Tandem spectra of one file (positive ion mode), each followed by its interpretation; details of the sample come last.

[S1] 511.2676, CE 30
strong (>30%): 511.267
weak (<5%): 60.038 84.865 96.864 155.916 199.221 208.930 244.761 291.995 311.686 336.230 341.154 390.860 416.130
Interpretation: Ion formula C28H40NaO7+; adduct and structure open. This ion alone may not settle the call.

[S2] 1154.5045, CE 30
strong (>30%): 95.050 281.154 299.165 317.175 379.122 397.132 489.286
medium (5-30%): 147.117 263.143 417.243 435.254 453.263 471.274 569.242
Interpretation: Small ions: 147.117 C11H15+, 95.050 C6H7O+. Formula: undetermined. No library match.

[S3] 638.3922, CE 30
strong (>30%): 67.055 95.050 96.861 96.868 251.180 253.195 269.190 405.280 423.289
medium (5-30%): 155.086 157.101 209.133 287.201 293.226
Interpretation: Tentative composition C34H56NO10+.
